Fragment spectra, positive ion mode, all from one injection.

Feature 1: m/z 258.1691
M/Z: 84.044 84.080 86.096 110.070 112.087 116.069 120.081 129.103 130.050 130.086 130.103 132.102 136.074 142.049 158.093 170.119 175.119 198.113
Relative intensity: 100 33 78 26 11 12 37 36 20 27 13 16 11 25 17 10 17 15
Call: Small ions: 142.049 C6H8NO3+, 130.086 C6H12NO2+, 86.096 C5H12N+. Commonly read as 86.096 (leucine or isoleucine immonium), though other structures fit. Retention time: 3.3 min.

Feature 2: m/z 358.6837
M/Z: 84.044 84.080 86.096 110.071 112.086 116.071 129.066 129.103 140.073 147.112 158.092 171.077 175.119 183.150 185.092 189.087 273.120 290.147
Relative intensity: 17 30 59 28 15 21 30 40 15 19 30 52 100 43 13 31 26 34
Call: Small ions: 158.092 C6H12N3O2+, 129.103 C6H13N2O+, 86.096 C5H12N+. Commonly read as 86.096 (leucine or isoleucine immonium), though other structures fit. Retention time: 3.4 min.

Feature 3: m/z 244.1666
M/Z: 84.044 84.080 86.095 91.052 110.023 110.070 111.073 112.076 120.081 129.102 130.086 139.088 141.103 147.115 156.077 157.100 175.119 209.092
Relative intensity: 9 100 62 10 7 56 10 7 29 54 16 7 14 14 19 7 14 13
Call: Small ions: 130.086 C6H12NO2+, 120.081 C8H10N+, 84.044 C4H6NO+. Commonly read as 120.081 (phenylalanine immonium), though other structures fit. Retention time: 3.4 min.

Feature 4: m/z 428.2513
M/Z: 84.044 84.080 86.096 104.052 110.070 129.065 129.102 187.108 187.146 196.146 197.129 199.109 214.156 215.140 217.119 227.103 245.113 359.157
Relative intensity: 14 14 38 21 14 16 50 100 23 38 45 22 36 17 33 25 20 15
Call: Tentative composition C19H34N5O6+. Confidence 0.52. Retention time: 3.4 min.

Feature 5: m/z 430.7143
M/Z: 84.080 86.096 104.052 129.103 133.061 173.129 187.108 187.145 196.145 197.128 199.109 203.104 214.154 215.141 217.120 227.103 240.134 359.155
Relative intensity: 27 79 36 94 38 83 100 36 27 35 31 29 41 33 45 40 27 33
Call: Small ions: 129.103 C6H13N2O+, 86.096 C5H12N+, 84.080 C5H10N+. Commonly read as 86.096 (leucine or isoleucine immonium), 84.080 (lysine or pipecolate immonium), though other structures fit. Retention time: 3.4 min.

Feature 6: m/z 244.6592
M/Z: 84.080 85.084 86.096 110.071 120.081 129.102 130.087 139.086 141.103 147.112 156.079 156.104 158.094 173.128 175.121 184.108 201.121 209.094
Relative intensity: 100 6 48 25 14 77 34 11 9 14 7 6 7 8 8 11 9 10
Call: Unassigned. Retention time: 3.5 min.

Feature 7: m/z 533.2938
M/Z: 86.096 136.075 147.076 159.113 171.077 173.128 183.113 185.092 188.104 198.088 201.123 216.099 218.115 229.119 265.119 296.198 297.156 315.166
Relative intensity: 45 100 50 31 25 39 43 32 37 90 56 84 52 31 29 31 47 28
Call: Likely formula C22H40N6O9 ([M+H]+, ion C22H41N6O9+). This scan alone may not settle the call. Confidence 0.90. Retention time: 3.5 min.

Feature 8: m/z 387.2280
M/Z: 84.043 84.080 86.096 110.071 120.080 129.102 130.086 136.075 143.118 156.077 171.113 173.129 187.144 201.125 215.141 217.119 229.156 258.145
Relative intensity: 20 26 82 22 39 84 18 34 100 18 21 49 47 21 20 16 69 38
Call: Small ions: 143.118 C7H15N2O+, 129.102 C6H13N2O+, 86.096 C5H12N+. Commonly read as 86.096 (leucine or isoleucine immonium), though other structures fit. Formula candidates: C22H31N2O4+, score 0.15. Retention time: 3.5 min.

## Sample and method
Organism: Kyphosus hawaiiensis
Mass spectrometer: maXis
Study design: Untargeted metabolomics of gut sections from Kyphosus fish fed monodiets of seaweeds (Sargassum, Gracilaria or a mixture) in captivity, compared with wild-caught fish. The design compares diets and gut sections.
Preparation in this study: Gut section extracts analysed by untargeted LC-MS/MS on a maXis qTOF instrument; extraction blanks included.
Material: gut (foregut or midgut)
Setting: wild-caught
Treatment: wild diet
Dataset: Kyphosid gut samples from Kona monodiet trials Feb 2020
MassIVE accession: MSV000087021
